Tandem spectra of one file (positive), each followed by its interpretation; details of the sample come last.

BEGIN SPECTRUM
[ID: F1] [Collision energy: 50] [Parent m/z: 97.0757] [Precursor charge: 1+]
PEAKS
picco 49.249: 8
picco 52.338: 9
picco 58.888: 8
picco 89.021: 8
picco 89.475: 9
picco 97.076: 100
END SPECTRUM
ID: The ion is C5H9N2+. This scan alone may not settle the call. Observed at 668 s.

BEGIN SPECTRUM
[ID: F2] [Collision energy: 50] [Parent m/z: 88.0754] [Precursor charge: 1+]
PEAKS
picco 43.018: 17 C2H3O+ loss of C2H7N
picco 65.889: 7
picco 70.065: 42 C4H8N+ loss of H2O
picco 88.076: 100 C4H10NO+ precursor
END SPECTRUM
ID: C4H10NO+; most likely C4H9NO as [M+H]+. No structure assigned. Observed at 668 s.

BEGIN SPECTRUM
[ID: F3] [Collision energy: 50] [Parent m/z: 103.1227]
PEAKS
picco 53.601: 29
picco 58.065: 100 C3H8N+ loss of C2H7N
picco 82.247: 31
picco 86.096: 94 C5H12N+ loss of NH3
picco 103.123: 60 C5H15N2+ precursor
END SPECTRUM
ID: C5H15N2+; most likely C5H14N2 as [M+H]+. No structure assigned. Observed at 669 s.
Chance of each structure for C5H14N2 [M+H]+: 0.43 Dimethylaminopropylamine, CN(C)CCCN; 0.05 N'-ethylpropane-1,3-diamine, CCNCCCN; 0.52 other

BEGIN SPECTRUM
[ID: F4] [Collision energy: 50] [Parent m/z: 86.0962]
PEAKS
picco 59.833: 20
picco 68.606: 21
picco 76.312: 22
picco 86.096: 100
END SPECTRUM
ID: The ion is C5H12N+. This scan alone may not settle the call. Observed at 669 s.

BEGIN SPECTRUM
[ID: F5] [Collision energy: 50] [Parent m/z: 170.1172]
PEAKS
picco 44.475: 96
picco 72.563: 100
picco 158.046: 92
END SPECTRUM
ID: The ion is C9H16NO2+. This scan alone may not settle the call. Some main peaks are unassigned, so the spectrum may be mixed. Observed at 668 s.

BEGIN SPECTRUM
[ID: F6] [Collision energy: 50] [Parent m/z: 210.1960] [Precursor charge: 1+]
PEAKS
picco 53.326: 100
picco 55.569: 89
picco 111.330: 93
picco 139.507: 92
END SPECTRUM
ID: Best ion formula, uncertain: C12H24N3+. This scan alone may not settle the call. Some main peaks are unassigned, so the spectrum may be mixed. The spectrum may be mixed. Observed at 670 s.

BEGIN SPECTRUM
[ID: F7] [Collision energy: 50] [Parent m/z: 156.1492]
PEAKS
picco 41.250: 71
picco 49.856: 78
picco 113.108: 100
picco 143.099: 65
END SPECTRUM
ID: C8H18N3+; most likely C8H17N3 as [M+H]+. No structure assigned. Some main peaks are unassigned, so the spectrum may be mixed. Observed at 669 s.

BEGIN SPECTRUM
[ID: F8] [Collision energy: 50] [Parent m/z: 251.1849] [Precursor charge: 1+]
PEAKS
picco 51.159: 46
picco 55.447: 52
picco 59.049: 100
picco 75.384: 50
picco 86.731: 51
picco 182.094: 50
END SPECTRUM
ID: The ion is C12H27O5+. This scan alone may not settle the call. Some main peaks are unassigned, so the spectrum may be mixed. Observed at 668 s.

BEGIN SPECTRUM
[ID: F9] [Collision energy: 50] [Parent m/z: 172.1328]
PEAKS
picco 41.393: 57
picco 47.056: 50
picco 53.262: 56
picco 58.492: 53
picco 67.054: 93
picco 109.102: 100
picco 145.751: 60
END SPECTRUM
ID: The ion is C9H18NO2+. Some main peaks are unassigned, so the spectrum may be mixed. Observed at 669 s.

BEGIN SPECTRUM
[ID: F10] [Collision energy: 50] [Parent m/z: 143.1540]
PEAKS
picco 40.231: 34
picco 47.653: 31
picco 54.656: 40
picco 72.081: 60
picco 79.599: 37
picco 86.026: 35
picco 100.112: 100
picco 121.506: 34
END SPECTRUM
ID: The ion is C8H19N2+. Some main peaks are unassigned, so the spectrum may be mixed. The spectrum may be mixed. Observed at 670 s.

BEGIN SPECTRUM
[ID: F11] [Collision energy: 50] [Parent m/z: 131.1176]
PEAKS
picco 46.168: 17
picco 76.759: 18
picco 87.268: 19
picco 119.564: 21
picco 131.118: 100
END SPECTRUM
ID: The ion is C6H15N2O+. This scan alone may not settle the call. Observed at 669 s.

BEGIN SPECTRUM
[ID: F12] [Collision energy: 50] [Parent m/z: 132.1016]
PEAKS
picco 49.561: 6
picco 55.758: 6
picco 62.396: 7
picco 69.070: 10 C5H9+ loss of CH5NO2
picco 86.096: 100 C5H12N+ loss of CH2O2
picco 86.341: 6
picco 109.777: 6
END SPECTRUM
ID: Tentatively Isoleucine, CCC(C)C(N)C(=O)O or a related isomer (C6H13NO2, [M+H]+). Likely class: Carboxylic acids and derivatives. Observed at 668 s.
Chance of each structure for C6H13NO2 [M+H]+: 0.26 Isoleucine, CCC(C)C(N)C(=O)O; 0.09 Leucine, CC(C)CC(N)C(=O)O; 0.03 Norleucine, CCCCC(N)C(=O)O; 0.62 other

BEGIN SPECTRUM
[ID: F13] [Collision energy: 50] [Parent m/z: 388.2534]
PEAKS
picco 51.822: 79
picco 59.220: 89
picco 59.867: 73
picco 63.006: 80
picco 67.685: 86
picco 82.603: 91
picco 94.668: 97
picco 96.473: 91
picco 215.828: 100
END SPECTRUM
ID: Best ion formula, uncertain: C16H38NO9+. This scan alone may not settle the call. Some main peaks are unassigned, so the spectrum may be mixed. Observed at 667 s.

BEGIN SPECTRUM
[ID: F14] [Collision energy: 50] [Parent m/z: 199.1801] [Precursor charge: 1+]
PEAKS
picco 51.603: 23
picco 74.096: 100 C4H12N+ loss of C7H11NO
picco 77.243: 23
picco 79.061: 24
picco 100.076: 42 C5H10NO+ loss of C6H13N
END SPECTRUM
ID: C11H23N2O+; most likely C11H22N2O as [M+H]+. No structure assigned. Likely class: Organic carbonic acids and derivatives. Observed at 667 s.
Chance of each structure for C11H22N2O [M+H]+: 0.29 3-cyclohexyl-1,1-diethylurea, CCN(CC)C(=O)NC1CCCCC1; 0.71 other

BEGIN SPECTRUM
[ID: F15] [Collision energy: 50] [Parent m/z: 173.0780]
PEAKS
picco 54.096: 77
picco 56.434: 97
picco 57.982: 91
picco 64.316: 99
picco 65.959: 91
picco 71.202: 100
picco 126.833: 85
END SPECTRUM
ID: The ion is C6H14NaO4+. Another ion of the same compound would help confirm this. Some main peaks are unassigned, so the spectrum may be mixed. The spectrum may be mixed. Observed at 669 s.

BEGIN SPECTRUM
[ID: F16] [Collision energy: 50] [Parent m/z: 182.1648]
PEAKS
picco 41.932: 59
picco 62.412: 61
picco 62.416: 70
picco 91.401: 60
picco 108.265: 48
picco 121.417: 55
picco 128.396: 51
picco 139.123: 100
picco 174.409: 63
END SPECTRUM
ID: The ion is C10H20N3+. This scan alone may not settle the call. Some main peaks are unassigned, so the spectrum may be mixed. Observed at 667 s.

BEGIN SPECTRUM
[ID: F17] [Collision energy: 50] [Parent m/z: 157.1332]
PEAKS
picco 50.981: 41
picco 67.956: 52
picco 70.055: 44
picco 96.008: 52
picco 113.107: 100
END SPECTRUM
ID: Best ion formula, uncertain: C8H17N2O+. Some main peaks are unassigned, so the spectrum may be mixed. Observed at 668 s.

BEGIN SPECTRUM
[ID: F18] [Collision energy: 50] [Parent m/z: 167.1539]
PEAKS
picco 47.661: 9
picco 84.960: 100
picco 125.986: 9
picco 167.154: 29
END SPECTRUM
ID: Likely inorganic or metal-containing ion. This scan alone may not settle the call. The spectrum may be mixed. Observed at 669 s.

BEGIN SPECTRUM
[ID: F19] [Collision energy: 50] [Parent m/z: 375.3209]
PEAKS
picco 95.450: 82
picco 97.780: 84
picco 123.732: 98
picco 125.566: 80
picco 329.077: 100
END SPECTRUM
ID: The ion is C20H43N2O4+. This scan alone may not settle the call. Some main peaks are unassigned, so the spectrum may be mixed. Observed at 668 s.

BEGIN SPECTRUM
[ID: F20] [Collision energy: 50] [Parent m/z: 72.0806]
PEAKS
picco 44.049: 14 C2H6N+ loss of C2H4
picco 50.570: 9
picco 50.848: 10
picco 55.054: 36 C4H7+ loss of NH3
picco 60.056: 9
picco 72.081: 100 C4H10N+ precursor
END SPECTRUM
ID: C4H10N+; most likely C4H9N as [M+H]+. No structure assigned. Observed at 669 s.
Chance of each structure: 0.22 Pyrrolidine, C1CCNC1 as [M+H]+; 0.03 1-aminobutan-2-ol, CCC(O)CN as [M+H-H2O]+; 0.75 other

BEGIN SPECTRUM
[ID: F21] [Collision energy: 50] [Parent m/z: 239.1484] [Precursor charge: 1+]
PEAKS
picco 84.269: 18
picco 89.059: 100 C4H9O2+ loss of C6H14O4
picco 138.610: 23
picco 158.729: 21
picco 162.261: 21
END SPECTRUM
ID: The ion is C10H23O6+. This scan alone may not settle the call. Observed at 669 s.
Chance of each structure for C10H22O6 [M+H]+: 0.27 pentaethylene glycol, OCCOCCOCCOCCOCCO; 0.73 other

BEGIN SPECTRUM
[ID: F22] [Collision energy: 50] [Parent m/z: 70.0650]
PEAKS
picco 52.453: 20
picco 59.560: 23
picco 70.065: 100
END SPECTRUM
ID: The ion is C4H8N+. Possibly formed in the source. Observed at 667 s.

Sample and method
Instrument: Thermo Orbitrap Exploris 240
Run type: blank
Data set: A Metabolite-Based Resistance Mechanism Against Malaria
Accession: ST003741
